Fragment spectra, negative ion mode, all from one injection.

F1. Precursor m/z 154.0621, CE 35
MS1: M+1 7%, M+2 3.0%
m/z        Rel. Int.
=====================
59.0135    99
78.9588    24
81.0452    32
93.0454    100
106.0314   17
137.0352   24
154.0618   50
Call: [M-H]- of C6H9N3O2; best candidate, uncertain: histidine, NC(Cc1c[nH]cn1)C(=O)O. Class: Carboxylic acids and derivatives. Estimated probability 0.70. tR 6.6 min.
Peak assignments: m/z 59.0135 C2H3O2- (C4H5N3 lost) | m/z 81.0452 C4H5N2- (C2H3NO2 lost) | m/z 93.0454 C5H5N2- (CH3NO2 lost) | m/z 137.0352 C6H5N2O2- (NH3 lost) | m/z 154.0618 precursor
Candidates for C6H9N3O2 [M-H]-, with the chance of each: histidine, NC(Cc1c[nH]cn1)C(=O)O 0.70 | NC(Cc1cn2n1C2)C(=O)O 0.09 | 2-amino-3-(4H-pyrazol-3-yl)propanoic acid, NC(CC1=NN=CC1)C(=O)O 0.03 | something else 0.18

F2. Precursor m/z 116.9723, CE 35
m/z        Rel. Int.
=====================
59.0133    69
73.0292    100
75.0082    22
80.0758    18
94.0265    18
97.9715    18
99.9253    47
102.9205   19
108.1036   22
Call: No confident formula. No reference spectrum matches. The spectrum may be mixed. tR 6.6 min.

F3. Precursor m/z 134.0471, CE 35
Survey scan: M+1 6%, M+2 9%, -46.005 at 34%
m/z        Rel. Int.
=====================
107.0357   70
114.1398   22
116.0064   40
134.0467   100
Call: The ion is C5H4N5-. A better scan would help confirm this. Estimated probability 0.98. tR 6.6 min.
Peak assignments: m/z 107.0357 C4H3N4- (HCN lost) | m/z 134.0467 precursor

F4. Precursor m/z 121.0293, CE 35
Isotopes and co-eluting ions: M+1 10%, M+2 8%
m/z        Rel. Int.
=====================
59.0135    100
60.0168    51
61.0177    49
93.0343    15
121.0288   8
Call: Likely formula C7H6O2 ([M-H]-, ion C7H5O2-). tR 6.6 min.

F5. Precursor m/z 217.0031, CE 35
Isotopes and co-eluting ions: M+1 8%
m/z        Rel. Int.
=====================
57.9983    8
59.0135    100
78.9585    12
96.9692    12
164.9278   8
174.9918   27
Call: Likely inorganic or metal-containing ion. A better scan would help confirm this. Estimated probability 0.78. tR 6.6 min.

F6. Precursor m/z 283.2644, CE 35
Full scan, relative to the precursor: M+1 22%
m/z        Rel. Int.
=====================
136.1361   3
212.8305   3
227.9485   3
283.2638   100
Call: Ion formula probably C18H35O2-. tR 6.6 min.

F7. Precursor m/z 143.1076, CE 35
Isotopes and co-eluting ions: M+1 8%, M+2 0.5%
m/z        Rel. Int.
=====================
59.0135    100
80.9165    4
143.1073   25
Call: Likely formula C8H16O2 ([M-H]-, ion C8H15O2-). Estimated probability 0.84. tR 6.6 min.
Peak assignments: m/z 59.0135 C2H3O2- (C6H12 lost) | m/z 143.1073 precursor
Candidates for C8H16O2 [M-H]-, with the chance of each: octanoate, CCCCCCCC(=O)O 0.09 | Hexyl acetate, CCCCCCOC(C)=O 0.06 | 3,3-dimethylhexanoic acid, CCCC(C)(C)CC(=O)O 0.03 | oct-4-ene-1,2-diol, CCCC=CCC(O)CO 0.03 | 3,5-dimethylhexanoic acid, CC(C)CC(C)CC(=O)O 0.03 | something else 0.76

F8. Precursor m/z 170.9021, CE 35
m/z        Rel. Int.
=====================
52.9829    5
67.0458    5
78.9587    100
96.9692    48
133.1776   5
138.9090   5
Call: Likely inorganic or metal-containing ion. Estimated probability 0.65. The spectrum may be mixed. tR 6.6 min.

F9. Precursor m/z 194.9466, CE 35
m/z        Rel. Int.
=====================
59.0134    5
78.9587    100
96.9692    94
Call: Likely salt cluster ion: C2H5O6PK-. Estimated probability 0.93. tR 6.6 min.

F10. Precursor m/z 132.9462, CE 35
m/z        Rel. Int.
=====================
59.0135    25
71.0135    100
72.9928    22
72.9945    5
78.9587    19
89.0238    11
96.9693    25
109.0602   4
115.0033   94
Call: Likely inorganic or metal-containing ion. A better scan would help confirm this. Estimated probability 0.78. The spectrum may be mixed. tR 6.6 min.

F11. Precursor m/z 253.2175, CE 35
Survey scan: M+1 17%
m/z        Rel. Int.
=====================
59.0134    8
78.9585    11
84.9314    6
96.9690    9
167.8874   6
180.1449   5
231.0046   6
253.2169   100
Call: Ion formula probably C16H29O2-. tR 6.6 min.

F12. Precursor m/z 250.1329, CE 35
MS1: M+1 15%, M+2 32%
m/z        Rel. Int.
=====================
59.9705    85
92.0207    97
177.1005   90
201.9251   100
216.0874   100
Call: Ion formula probably C10H21ClN3O2-. This ion alone may not settle the call. Much of the strong signal is not assigned to this ion. tR 6.6 min.

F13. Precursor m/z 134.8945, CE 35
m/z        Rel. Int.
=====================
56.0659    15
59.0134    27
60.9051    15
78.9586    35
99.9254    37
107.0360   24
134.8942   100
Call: Likely inorganic or metal-containing ion. A better scan would help confirm this. Estimated probability 0.78. The spectrum may be mixed. tR 6.6 min.

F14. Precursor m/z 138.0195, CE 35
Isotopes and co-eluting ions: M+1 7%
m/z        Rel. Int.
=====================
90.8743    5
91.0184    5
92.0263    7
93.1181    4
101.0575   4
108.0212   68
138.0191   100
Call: Likely formula C6H5NO3 ([M-H]-, ion C6H4NO3-). tR 6.6 min.

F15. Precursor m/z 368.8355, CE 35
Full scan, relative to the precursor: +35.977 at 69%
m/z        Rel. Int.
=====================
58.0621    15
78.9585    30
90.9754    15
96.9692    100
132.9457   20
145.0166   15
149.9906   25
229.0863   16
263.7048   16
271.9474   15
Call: Likely inorganic or metal-containing ion. Estimated probability 0.65. tR 6.6 min.

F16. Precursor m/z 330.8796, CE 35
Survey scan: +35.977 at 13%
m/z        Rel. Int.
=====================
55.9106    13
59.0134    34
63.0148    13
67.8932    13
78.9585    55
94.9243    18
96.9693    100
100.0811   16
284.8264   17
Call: Likely inorganic or metal-containing ion. Estimated probability 0.80. tR 6.6 min.

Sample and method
Sample origin: Vibrio cholerae
Acquired on: Thermo Fusion Orbitrap
Run details: method: hilic neg; strain: N16961 background; material: bacterial cells; factor: mutanat; sample source: Bacterial origin
Dataset: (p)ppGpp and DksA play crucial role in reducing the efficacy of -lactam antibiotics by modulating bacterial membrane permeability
